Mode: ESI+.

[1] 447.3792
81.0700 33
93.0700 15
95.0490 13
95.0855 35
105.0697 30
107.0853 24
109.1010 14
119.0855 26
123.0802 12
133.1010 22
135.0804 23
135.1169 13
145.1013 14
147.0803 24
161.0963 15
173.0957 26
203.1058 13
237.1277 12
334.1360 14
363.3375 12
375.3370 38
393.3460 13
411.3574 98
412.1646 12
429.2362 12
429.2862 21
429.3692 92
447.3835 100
Ranked ion formulas (unconfirmed): C24H51N2O5+ (92% of fragment height). If right, neutral C24H50N2O5, [M+H]+. Under C24H51N2O5+: main product ions: 429.3692 C24H49N2O4+, 411.3574 C24H47N2O3+, 375.3370 C24H43N2O+, 105.0697 C8H9+, 95.0855 C7H11+, 81.0700 C6H9+. Neutral losses: H2O to 429.3692, 2 H2O to 411.3574. It comes off at 6.0 min.

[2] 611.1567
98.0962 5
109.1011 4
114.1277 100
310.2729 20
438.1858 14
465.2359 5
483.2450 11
By mass alone: 114.1277 C7H16N+, 98.0962 C6H12N+. It comes off at 5.8 min.

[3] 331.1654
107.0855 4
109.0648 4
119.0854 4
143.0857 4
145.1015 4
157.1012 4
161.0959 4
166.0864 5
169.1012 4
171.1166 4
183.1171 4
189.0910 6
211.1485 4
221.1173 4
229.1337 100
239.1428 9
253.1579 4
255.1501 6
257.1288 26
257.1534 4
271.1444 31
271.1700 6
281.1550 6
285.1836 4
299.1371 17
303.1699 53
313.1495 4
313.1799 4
Ion C18H23N2O4+, likely [M+H]+ of C18H22N2O4; structure open. Confidence 0.71. It comes off at 8.7 min.

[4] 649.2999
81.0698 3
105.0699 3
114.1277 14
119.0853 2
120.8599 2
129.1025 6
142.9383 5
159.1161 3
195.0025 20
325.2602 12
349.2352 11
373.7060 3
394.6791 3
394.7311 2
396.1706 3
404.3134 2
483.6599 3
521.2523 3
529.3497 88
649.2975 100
By mass alone: 129.1025 C6H13N2O+, 114.1277 C7H16N+. It comes off at 9.1 min.

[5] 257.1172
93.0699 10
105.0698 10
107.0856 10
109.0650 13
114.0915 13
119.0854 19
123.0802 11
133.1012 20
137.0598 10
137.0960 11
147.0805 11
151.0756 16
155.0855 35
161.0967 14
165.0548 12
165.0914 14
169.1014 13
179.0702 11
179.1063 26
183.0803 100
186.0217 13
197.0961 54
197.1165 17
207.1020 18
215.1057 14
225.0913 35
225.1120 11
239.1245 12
Neutral losses: CH4O to 225.0913, C2H2O to 215.1057, C2H4O2 to 197.0961, C6H6 to 179.0702. By mass alone: 169.1014 C13H13+, 165.0914 C10H13O2+, 155.0855 C12H11+, 151.0756 C9H11O2+, 133.1012 C10H13+, 119.0854 C9H11+, 114.0915 C6H12NO+, 109.0650 C7H9O+. It comes off at 6.2 min.

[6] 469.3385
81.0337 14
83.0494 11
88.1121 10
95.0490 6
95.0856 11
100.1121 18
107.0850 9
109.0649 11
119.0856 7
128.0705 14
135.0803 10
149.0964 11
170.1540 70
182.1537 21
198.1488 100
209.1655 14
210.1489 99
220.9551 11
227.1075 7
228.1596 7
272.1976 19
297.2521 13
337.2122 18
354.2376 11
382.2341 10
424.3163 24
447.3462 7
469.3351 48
Assigned ions: 210.1489 C12H20NO2+, 198.1488 C11H20NO2+, 170.1540 C10H20NO+. Ion C24H45N4O5+, likely [M+H]+ of C24H44N4O5; structure open. Confidence 0.90. It comes off at 6.5 min.

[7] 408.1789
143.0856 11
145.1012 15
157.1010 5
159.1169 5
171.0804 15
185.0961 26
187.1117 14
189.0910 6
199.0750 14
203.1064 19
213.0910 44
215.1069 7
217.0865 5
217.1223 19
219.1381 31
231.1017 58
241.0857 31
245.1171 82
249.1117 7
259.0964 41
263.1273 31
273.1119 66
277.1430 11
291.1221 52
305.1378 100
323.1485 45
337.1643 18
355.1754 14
By mass alone: 157.1010 C12H13+, 145.1012 C11H13+, 143.0856 C11H11+. It comes off at 9.4 min.

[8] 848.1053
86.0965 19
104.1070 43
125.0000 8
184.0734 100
By mass alone: 104.1070 C5H14NO+, 86.0965 C5H12N+. It comes off at 9.5 min.

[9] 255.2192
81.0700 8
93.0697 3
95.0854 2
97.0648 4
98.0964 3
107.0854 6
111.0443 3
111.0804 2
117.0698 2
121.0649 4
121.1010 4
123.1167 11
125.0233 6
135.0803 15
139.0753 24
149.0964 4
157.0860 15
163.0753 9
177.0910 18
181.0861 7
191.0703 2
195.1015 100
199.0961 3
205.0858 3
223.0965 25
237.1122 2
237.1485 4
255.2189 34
Unknown. It comes off at 6.0 min.

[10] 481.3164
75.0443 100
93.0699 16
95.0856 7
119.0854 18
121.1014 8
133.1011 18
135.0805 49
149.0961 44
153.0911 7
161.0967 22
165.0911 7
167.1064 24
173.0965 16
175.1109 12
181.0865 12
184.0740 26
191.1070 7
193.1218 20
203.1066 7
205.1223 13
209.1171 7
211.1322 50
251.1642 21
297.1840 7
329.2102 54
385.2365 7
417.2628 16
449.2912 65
Neutral losses: CH4O to 449.2912. By mass alone: 149.0961 C10H13O+, 135.0805 C9H11O+, 133.1011 C10H13+, 121.1014 C9H13+, 119.0854 C9H11+, 95.0856 C7H11+, 93.0699 C7H9+, 75.0443 C3H7O2+. It comes off at 9.4 min.

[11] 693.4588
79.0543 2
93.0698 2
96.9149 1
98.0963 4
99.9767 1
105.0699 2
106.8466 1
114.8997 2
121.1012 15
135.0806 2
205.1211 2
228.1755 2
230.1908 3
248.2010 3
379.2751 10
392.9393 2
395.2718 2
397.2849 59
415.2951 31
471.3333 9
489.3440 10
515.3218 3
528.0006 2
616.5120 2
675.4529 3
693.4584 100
By mass alone: 121.1012 C9H13+, 98.0963 C6H12N+. It comes off at 8.1 min.

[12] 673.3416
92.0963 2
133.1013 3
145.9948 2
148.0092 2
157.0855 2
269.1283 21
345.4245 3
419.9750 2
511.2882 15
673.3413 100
Composition C31H54NaO14+; not identified further. Another ion of the same compound would help confirm this. It comes off at 9.5 min.

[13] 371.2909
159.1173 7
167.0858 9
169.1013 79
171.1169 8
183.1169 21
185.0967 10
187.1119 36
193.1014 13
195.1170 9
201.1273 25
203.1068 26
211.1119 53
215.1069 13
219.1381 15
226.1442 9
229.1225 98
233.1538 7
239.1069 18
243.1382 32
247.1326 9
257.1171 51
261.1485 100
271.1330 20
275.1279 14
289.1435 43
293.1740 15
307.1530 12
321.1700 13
By mass alone: 171.1169 C13H15+, 169.1013 C13H13+, 159.1173 C12H15+. It comes off at 8.7 min.

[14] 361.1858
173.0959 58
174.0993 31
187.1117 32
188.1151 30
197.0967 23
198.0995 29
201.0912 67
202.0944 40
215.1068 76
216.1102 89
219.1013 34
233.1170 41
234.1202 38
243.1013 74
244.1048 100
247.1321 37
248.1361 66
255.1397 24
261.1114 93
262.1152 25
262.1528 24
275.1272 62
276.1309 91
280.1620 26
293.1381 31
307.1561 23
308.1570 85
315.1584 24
Fragments: 275.1272 C16H19O4+, 261.1114 C15H17O4+, 243.1013 C15H15O3+, 233.1170 C14H17O3+, 215.1068 C14H15O2+, 173.0959 C12H13O+. Ion C17H29O8+, likely [M+H]+ of C17H28O8; structure open. Some main peaks are unassigned, so the spectrum may be mixed. It comes off at 5.9 min.

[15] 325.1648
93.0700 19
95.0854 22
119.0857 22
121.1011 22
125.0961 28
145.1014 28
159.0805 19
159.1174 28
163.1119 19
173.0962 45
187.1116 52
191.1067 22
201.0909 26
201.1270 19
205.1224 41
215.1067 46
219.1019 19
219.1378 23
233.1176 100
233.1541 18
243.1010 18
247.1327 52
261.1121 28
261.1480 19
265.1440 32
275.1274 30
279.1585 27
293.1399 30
Fragments: 247.1327 C15H19O3+, 233.1176 C14H17O3+, 187.1116 C13H15O+. Ion C17H25O6+, likely [M+H]+ of C17H24O6; structure open. Confidence 0.86. It comes off at 8.9 min.

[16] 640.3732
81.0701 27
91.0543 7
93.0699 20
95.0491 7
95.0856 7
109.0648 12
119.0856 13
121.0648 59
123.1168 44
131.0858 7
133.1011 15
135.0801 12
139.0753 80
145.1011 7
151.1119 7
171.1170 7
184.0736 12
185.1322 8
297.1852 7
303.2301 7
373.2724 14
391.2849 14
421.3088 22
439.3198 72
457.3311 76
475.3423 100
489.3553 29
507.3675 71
By mass alone: 135.0801 C9H11O+, 133.1011 C10H13+, 123.1168 C9H15+, 121.0648 C8H9O+, 119.0856 C9H11+, 109.0648 C7H9O+, 93.0699 C7H9+, 81.0701 C6H9+. It comes off at 8.9 min.

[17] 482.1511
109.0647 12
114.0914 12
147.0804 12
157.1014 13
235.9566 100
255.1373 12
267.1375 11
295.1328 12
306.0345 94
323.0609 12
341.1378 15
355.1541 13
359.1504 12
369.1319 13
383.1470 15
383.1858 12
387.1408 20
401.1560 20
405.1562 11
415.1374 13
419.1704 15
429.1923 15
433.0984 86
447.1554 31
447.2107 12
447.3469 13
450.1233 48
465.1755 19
By mass alone: 157.1014 C12H13+, 114.0914 C6H12NO+, 109.0647 C7H9O+. It comes off at 5.9 min.

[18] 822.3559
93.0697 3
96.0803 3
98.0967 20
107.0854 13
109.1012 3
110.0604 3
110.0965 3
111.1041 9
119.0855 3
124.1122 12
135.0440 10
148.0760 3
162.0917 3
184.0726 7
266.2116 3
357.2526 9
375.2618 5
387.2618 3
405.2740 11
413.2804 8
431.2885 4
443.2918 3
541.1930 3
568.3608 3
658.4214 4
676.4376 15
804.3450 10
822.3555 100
Neutral losses: H2O to 804.3450. By mass alone: 124.1122 C8H14N+, 119.0855 C9H11+, 110.0604 C6H8NO+, 109.1012 C8H13+, 107.0854 C8H11+, 98.0967 C6H12N+, 96.0803 C6H10N+, 93.0697 C7H9+. It comes off at 8.9 min.

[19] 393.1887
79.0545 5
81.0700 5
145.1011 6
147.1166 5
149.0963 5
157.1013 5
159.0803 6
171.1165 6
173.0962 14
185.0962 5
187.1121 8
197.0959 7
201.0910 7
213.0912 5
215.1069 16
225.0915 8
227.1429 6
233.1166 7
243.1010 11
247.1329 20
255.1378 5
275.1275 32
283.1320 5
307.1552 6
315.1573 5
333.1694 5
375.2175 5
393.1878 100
Ion C19H30NaO7+, likely [M+Na]+ of C19H30O7; structure open. Another ion of the same compound would help confirm this. Confidence 0.82. It comes off at 8.8 min.

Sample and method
Source given for the study: environmental samples
Instrument: Q Exactive
Preparation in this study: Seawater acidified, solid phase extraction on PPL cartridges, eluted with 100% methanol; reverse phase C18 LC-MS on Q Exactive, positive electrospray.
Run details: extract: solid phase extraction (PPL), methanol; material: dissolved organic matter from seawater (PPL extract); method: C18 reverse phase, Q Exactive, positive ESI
Data set: Lab ETNP 2017 and 2018
